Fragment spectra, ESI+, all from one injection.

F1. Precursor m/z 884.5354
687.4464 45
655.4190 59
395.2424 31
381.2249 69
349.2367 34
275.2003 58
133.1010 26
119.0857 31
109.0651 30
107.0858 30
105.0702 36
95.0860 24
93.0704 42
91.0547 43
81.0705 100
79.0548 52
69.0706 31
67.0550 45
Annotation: C46H78NO15+; most likely C46H74O15 as [M+NH4]+. No structure assigned. (p = 0.75). CE 27.5.
Assigned peaks: m/z 687.4464 C40H63O9+ | m/z 395.2424 C22H35O6+ | m/z 349.2367 C21H33O4+ | m/z 275.2003 C18H27O2+ | m/z 133.1010 C10H13+ | m/z 119.0857 C9H11+ | m/z 109.0651 C7H9O+ | m/z 107.0858 C8H11+ | m/z 105.0702 C8H9+ | m/z 95.0860 C7H11+ | m/z 93.0704 C7H9+ | m/z 91.0547 C7H7+ | m/z 81.0705 C6H9+ | m/z 79.0548 C6H7+ | m/z 69.0706 C5H9+ | m/z 67.0550 C5H7+

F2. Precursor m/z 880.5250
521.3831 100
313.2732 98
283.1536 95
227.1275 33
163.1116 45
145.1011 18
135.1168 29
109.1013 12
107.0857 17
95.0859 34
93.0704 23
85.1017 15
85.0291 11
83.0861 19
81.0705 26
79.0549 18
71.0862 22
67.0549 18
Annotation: C43H78NO17+; most likely C43H74O17 as [M+NH4]+. No structure assigned. (p = 0.77). CE 27.5.
Assigned peaks: m/z 521.3831 C31H53O6+ | m/z 313.2732 C19H37O3+ | m/z 283.1536 C15H23O5+ | m/z 227.1275 C12H19O4+ | m/z 163.1116 C11H15O+ | m/z 145.1011 C11H13+ | m/z 135.1168 C10H15+ | m/z 109.1013 C8H13+ | m/z 107.0857 C8H11+ | m/z 95.0859 C7H11+ | m/z 93.0704 C7H9+ | m/z 85.1017 C6H13+ | m/z 85.0291 C4H5O2+ | m/z 83.0861 C6H11+ | m/z 81.0705 C6H9+ | m/z 79.0549 C6H7+ | m/z 71.0862 C5H11+ | m/z 67.0549 C5H7+

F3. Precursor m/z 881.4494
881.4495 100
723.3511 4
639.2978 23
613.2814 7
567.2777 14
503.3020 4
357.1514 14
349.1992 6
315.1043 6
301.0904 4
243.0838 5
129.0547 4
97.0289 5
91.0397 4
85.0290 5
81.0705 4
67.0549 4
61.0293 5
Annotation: Best ion formula, uncertain: C43H70NaO17+. (p = 0.60). CE 27.5.
Assigned peaks: m/z 881.4495 precursor | m/z 639.2978 C30H48NaO13+ | m/z 613.2814 C28H46NaO13+ | m/z 567.2777 C27H44NaO11+ | m/z 503.3020 C29H43O7+ | m/z 357.1514 C15H26NaO8+ | m/z 349.1992 C18H30NaO5+ | m/z 315.1043 C12H20NaO8+ | m/z 301.0904 C11H18NaO8+ | m/z 243.0838 C9H16NaO6+ | m/z 129.0547 C6H9O3+ | m/z 97.0289 C5H5O2+ | m/z 91.0397 C3H7O3+ | m/z 85.0290 C4H5O2+ | m/z 81.0705 C6H9+ | m/z 67.0549 C5H7+ | m/z 61.0293 C2H5O2+

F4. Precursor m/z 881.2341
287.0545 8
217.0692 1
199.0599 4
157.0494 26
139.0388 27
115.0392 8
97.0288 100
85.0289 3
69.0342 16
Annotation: Best ion formula, uncertain: C39H45O23+. (p = 0.71). CE 27.5.
Assigned peaks: m/z 287.0545 C15H11O6+ | m/z 157.0494 C7H9O4+ | m/z 139.0388 C7H7O3+ | m/z 115.0392 C5H7O3+ | m/z 97.0288 C5H5O2+ | m/z 69.0342 C4H5O+

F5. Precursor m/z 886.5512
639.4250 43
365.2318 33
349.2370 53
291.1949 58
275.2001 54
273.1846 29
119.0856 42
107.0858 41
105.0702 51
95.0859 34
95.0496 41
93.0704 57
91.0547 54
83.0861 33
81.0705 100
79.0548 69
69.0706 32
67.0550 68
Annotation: Low-mass fragments fit 119.0856 C9H11+, 107.0858 C8H11+, 105.0702 C8H9+, 95.0859 C7H11+, 95.0496 C6H7O+, 93.0704 C7H9+, 91.0547 C7H7+, 83.0861 C6H11+, 81.0705 C6H9+, 79.0548 C6H7+, 69.0706 C5H9+, 67.0550 C5H7+. Formula: undetermined. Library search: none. CE 27.5.

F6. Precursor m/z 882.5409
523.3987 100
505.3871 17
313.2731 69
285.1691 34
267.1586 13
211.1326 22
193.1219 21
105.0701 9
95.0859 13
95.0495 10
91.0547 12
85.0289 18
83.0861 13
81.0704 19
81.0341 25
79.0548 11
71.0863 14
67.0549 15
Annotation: C43H80NO17+; most likely C43H76O17 as [M+NH4]+. No structure assigned. (p = 0.81). CE 27.5.
Assigned peaks: m/z 523.3987 C31H55O6+ | m/z 505.3871 C31H53O5+ | m/z 313.2731 C19H37O3+ | m/z 285.1691 C15H25O5+ | m/z 267.1586 C15H23O4+ | m/z 211.1326 C12H19O3+ | m/z 193.1219 C12H17O2+ | m/z 105.0701 C8H9+ | m/z 95.0859 C7H11+ | m/z 95.0495 C6H7O+ | m/z 91.0547 C7H7+ | m/z 85.0289 C4H5O2+ | m/z 83.0861 C6H11+ | m/z 81.0704 C6H9+ | m/z 81.0341 C5H5O+ | m/z 79.0548 C6H7+ | m/z 71.0863 C5H11+ | m/z 67.0549 C5H7+

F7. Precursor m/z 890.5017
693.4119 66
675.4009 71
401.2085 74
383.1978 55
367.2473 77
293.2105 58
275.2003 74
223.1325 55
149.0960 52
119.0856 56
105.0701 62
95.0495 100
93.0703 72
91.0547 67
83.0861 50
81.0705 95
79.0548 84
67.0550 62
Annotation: Low-mass fragments fit 149.0960 C10H13O+, 119.0856 C9H11+, 105.0701 C8H9+, 95.0495 C6H7O+, 93.0703 C7H9+, 91.0547 C7H7+, 83.0861 C6H11+, 81.0705 C6H9+, 79.0548 C6H7+, 67.0550 C5H7+. Formula: undetermined. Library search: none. CE 27.5.

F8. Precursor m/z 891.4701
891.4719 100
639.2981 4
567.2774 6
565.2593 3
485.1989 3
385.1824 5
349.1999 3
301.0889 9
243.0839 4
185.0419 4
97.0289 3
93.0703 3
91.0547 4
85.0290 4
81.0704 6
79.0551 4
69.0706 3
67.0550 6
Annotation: Best ion formula, uncertain: C45H72NaO16+. (p = 0.63). CE 27.5.
Assigned peaks: m/z 891.4719 precursor | m/z 639.2981 C30H48NaO13+ | m/z 567.2774 C27H44NaO11+ | m/z 485.1989 C21H34NaO11+ | m/z 385.1824 C17H30NaO8+ | m/z 301.0889 C11H18NaO8+ | m/z 243.0839 C9H16NaO6+ | m/z 185.0419 C6H10NaO5+ | m/z 97.0289 C5H5O2+ | m/z 93.0703 C7H9+ | m/z 91.0547 C7H7+ | m/z 85.0290 C4H5O2+ | m/z 81.0704 C6H9+ | m/z 79.0551 C6H7+ | m/z 69.0706 C5H9+ | m/z 67.0550 C5H7+

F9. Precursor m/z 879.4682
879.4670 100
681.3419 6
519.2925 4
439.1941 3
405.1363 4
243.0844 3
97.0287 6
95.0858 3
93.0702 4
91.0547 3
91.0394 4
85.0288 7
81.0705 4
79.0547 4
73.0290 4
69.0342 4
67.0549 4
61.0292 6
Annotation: Low-mass fragments fit 97.0287 C5H5O2+, 95.0858 C7H11+, 93.0702 C7H9+, 91.0547 C7H7+, 91.0394 C3H7O3+, 85.0288 C4H5O2+, 81.0705 C6H9+, 79.0547 C6H7+, 73.0290 C3H5O2+, 69.0342 C4H5O+, 67.0549 C5H7+, 61.0292 C2H5O2+. Formula: undetermined. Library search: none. CE 27.5.

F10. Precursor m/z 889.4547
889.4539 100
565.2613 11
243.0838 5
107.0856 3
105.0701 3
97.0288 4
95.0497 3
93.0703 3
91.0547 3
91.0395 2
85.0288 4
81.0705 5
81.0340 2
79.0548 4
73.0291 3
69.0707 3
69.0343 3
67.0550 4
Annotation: Best ion formula, uncertain: C45H70NaO16+. (p = 0.82). CE 27.5.
Assigned peaks: m/z 889.4539 precursor | m/z 565.2613 C27H42NaO11+ | m/z 243.0838 C9H16NaO6+ | m/z 107.0856 C8H11+ | m/z 105.0701 C8H9+ | m/z 97.0288 C5H5O2+ | m/z 95.0497 C6H7O+ | m/z 93.0703 C7H9+ | m/z 91.0547 C7H7+ | m/z 91.0395 C3H7O3+ | m/z 85.0288 C4H5O2+ | m/z 81.0705 C6H9+ | m/z 81.0340 C5H5O+ | m/z 79.0548 C6H7+ | m/z 73.0291 C3H5O2+ | m/z 69.0707 C5H9+ | m/z 69.0343 C4H5O+ | m/z 67.0550 C5H7+

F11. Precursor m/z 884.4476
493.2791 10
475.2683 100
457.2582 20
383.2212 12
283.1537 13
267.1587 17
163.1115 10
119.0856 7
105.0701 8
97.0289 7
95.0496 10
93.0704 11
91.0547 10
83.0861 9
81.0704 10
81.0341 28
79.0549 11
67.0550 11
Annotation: Low-mass fragments fit 119.0856 C9H11+, 105.0701 C8H9+, 97.0289 C5H5O2+, 95.0496 C6H7O+, 93.0704 C7H9+, 91.0547 C7H7+, 83.0861 C6H11+, 81.0704 C6H9+, 81.0341 C5H5O+, 79.0549 C6H7+, 67.0550 C5H7+. Formula: undetermined. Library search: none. CE 27.5.

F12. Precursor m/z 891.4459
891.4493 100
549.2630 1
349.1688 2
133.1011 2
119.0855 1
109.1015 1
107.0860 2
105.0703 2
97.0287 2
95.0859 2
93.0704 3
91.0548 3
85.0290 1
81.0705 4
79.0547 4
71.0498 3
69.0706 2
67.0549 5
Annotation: Low-mass fragments fit 133.1011 C10H13+, 119.0855 C9H11+, 109.1015 C8H13+, 107.0860 C8H11+, 105.0703 C8H9+, 97.0287 C5H5O2+, 95.0859 C7H11+, 93.0704 C7H9+, 91.0548 C7H7+, 85.0290 C4H5O2+, 81.0705 C6H9+, 79.0547 C6H7+, 71.0498 C4H7O+, 69.0706 C5H9+, 67.0549 C5H7+. Formula: undetermined. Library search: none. CE 27.5.

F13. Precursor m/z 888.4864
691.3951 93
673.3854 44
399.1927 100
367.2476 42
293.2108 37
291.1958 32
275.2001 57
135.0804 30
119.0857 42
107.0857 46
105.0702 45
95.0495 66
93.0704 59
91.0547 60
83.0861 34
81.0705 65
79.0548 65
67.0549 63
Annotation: Low-mass fragments fit 135.0804 C9H11O+, 119.0857 C9H11+, 107.0857 C8H11+, 105.0702 C8H9+, 95.0495 C6H7O+, 93.0704 C7H9+, 91.0547 C7H7+, 83.0861 C6H11+, 81.0705 C6H9+, 79.0548 C6H7+, 67.0549 C5H7+. Formula: undetermined. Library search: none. CE 27.5.

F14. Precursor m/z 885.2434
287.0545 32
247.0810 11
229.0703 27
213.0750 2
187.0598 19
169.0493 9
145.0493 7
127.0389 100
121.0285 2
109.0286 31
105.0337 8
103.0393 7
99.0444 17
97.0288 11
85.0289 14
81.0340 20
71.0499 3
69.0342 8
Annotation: Low-mass fragments fit 127.0389 C6H7O3+, 109.0286 C6H5O2+, 103.0393 C4H7O3+, 99.0444 C5H7O2+, 97.0288 C5H5O2+, 85.0289 C4H5O2+, 81.0340 C5H5O+, 69.0342 C4H5O+. Formula: undetermined. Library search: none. CE 27.5.

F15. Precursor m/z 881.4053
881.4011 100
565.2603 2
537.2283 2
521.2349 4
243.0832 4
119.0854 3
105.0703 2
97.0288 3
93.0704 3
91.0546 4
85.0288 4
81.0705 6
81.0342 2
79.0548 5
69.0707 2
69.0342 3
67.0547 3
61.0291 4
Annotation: Low-mass fragments fit 119.0854 C9H11+, 105.0703 C8H9+, 97.0288 C5H5O2+, 93.0704 C7H9+, 91.0546 C7H7+, 85.0288 C4H5O2+, 81.0705 C6H9+, 81.0342 C5H5O+, 79.0548 C6H7+, 69.0707 C5H9+, 69.0342 C4H5O+, 67.0547 C5H7+, 61.0291 C2H5O2+. Formula: undetermined. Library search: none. CE 27.5.

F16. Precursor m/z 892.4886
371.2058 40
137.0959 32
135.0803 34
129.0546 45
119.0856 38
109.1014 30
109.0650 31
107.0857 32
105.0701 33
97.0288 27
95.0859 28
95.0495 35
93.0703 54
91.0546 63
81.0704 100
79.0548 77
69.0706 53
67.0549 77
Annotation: Best ion formula, uncertain: C43H74NO18+. (p = 0.58). CE 27.5.
Assigned peaks: m/z 371.2058 C19H31O7+ | m/z 137.0959 C9H13O+ | m/z 135.0803 C9H11O+ | m/z 129.0546 C6H9O3+ | m/z 119.0856 C9H11+ | m/z 109.1014 C8H13+ | m/z 109.0650 C7H9O+ | m/z 107.0857 C8H11+ | m/z 105.0701 C8H9+ | m/z 97.0288 C5H5O2+ | m/z 95.0859 C7H11+ | m/z 95.0495 C6H7O+ | m/z 93.0703 C7H9+ | m/z 91.0546 C7H7+ | m/z 81.0704 C6H9+ | m/z 79.0548 C6H7+ | m/z 69.0706 C5H9+ | m/z 67.0549 C5H7+

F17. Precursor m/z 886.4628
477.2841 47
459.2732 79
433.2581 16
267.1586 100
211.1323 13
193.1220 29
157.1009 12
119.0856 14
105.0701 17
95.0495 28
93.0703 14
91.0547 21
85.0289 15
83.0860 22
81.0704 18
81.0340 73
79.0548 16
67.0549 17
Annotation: Low-mass fragments fit 157.1009 C12H13+, 119.0856 C9H11+, 105.0701 C8H9+, 95.0495 C6H7O+, 93.0703 C7H9+, 91.0547 C7H7+, 85.0289 C4H5O2+, 83.0860 C6H11+, 81.0704 C6H9+, 81.0340 C5H5O+, 79.0548 C6H7+, 67.0549 C5H7+. Formula: undetermined. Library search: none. CE 27.5.

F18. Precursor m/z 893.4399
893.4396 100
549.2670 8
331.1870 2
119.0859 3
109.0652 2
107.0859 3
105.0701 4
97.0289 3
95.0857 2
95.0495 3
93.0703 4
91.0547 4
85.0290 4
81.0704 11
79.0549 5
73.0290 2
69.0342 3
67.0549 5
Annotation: Low-mass fragments fit 119.0859 C9H11+, 109.0652 C7H9O+, 107.0859 C8H11+, 105.0701 C8H9+, 97.0289 C5H5O2+, 95.0857 C7H11+, 95.0495 C6H7O+, 93.0703 C7H9+, 91.0547 C7H7+, 85.0290 C4H5O2+, 81.0704 C6H9+, 79.0549 C6H7+, 73.0290 C3H5O2+, 69.0342 C4H5O+, 67.0549 C5H7+. Formula: undetermined. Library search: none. CE 27.5.

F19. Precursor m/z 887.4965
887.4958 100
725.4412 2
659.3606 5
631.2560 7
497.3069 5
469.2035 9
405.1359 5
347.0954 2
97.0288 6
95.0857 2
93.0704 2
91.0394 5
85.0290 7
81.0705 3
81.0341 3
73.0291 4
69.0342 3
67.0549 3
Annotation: C43H76NaO17+; most likely C43H76O17 as [M+Na]+. No structure assigned. (p = 0.76). CE 27.5.
Assigned peaks: m/z 887.4958 precursor | m/z 659.3606 C31H56NaO13+ | m/z 631.2560 C27H44NaO15+ | m/z 497.3069 C25H46NaO8+ | m/z 405.1359 C15H26NaO11+ | m/z 347.0954 C12H20NaO10+ | m/z 97.0288 C5H5O2+ | m/z 95.0857 C7H11+ | m/z 93.0704 C7H9+ | m/z 91.0394 C3H7O3+ | m/z 85.0290 C4H5O2+ | m/z 81.0705 C6H9+ | m/z 81.0341 C5H5O+ | m/z 73.0291 C3H5O2+ | m/z 69.0342 C4H5O+ | m/z 67.0549 C5H7+

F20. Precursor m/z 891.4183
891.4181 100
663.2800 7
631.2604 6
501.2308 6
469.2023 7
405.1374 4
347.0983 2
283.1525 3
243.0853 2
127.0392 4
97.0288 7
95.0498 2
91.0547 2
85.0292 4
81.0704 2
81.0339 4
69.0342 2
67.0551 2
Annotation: Low-mass fragments fit 127.0392 C6H7O3+, 97.0288 C5H5O2+, 95.0498 C6H7O+, 91.0547 C7H7+, 85.0292 C4H5O2+, 81.0704 C6H9+, 81.0339 C5H5O+, 69.0342 C4H5O+. Formula: undetermined. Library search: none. CE 27.5.

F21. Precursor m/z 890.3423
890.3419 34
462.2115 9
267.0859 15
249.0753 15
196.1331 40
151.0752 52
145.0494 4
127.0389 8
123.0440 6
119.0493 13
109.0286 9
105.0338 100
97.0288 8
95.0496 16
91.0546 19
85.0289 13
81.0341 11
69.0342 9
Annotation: Low-mass fragments fit 127.0389 C6H7O3+, 123.0440 C7H7O2+, 109.0286 C6H5O2+, 97.0288 C5H5O2+, 95.0496 C6H7O+, 91.0546 C7H7+, 85.0289 C4H5O2+, 81.0341 C5H5O+, 69.0342 C4H5O+. Formula: undetermined. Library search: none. CE 27.5.

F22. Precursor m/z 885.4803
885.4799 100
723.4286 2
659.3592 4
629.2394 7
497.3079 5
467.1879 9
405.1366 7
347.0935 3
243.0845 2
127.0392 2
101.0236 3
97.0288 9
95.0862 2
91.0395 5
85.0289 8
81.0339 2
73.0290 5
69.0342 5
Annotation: C43H74NaO17+; most likely C43H74O17 as [M+Na]+. No structure assigned. (p = 0.81). CE 27.5.
Assigned peaks: m/z 885.4799 precursor | m/z 723.4286 C37H64NaO12+ | m/z 659.3592 C31H56NaO13+ | m/z 629.2394 C27H42NaO15+ | m/z 497.3079 C25H46NaO8+ | m/z 405.1366 C15H26NaO11+ | m/z 243.0845 C9H16NaO6+ | m/z 127.0392 C6H7O3+ | m/z 101.0236 C4H5O3+ | m/z 97.0288 C5H5O2+ | m/z 95.0862 C7H11+ | m/z 91.0395 C3H7O3+ | m/z 85.0289 C4H5O2+ | m/z 81.0339 C5H5O+ | m/z 73.0290 C3H5O2+ | m/z 69.0342 C4H5O+

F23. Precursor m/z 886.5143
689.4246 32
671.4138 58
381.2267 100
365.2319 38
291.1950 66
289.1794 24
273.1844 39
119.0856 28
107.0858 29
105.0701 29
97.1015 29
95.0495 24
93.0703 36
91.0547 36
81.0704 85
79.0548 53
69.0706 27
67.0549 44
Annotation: C45H76NO16+; most likely C45H72O16 as [M+NH4]+. No structure assigned. (p = 0.78). CE 27.5.
Assigned peaks: m/z 689.4246 C39H61O10+ | m/z 381.2267 C21H33O6+ | m/z 365.2319 C21H33O5+ | m/z 291.1950 C18H27O3+ | m/z 289.1794 C18H25O3+ | m/z 273.1844 C18H25O2+ | m/z 119.0856 C9H11+ | m/z 107.0858 C8H11+ | m/z 105.0701 C8H9+ | m/z 97.1015 C7H13+ | m/z 95.0495 C6H7O+ | m/z 93.0703 C7H9+ | m/z 91.0547 C7H7+ | m/z 81.0704 C6H9+ | m/z 79.0548 C6H7+ | m/z 69.0706 C5H9+ | m/z 67.0549 C5H7+

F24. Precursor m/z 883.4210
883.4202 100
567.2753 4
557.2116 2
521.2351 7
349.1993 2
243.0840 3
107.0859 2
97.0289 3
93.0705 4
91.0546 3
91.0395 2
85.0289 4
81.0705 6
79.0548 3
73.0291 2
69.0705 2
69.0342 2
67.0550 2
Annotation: Low-mass fragments fit 107.0859 C8H11+, 97.0289 C5H5O2+, 93.0705 C7H9+, 91.0546 C7H7+, 91.0395 C3H7O3+, 85.0289 C4H5O2+, 81.0705 C6H9+, 79.0548 C6H7+, 73.0291 C3H5O2+, 69.0705 C5H9+, 69.0342 C4H5O+, 67.0550 C5H7+. Formula: undetermined. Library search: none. CE 27.5.

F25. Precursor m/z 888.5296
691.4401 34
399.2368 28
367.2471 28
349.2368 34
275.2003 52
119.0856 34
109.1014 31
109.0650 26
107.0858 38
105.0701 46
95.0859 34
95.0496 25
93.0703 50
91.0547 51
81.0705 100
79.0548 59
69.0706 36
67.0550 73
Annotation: Low-mass fragments fit 119.0856 C9H11+, 109.1014 C8H13+, 109.0650 C7H9O+, 107.0858 C8H11+, 105.0701 C8H9+, 95.0859 C7H11+, 95.0496 C6H7O+, 93.0703 C7H9+, 91.0547 C7H7+, 81.0705 C6H9+, 79.0548 C6H7+, 69.0706 C5H9+, 67.0550 C5H7+. Formula: undetermined. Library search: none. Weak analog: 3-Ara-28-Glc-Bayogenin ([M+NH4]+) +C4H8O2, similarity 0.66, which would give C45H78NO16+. CE 27.5.

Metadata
Study organism: Aconitum carmichaelii
Instrument: Q Exactive
Data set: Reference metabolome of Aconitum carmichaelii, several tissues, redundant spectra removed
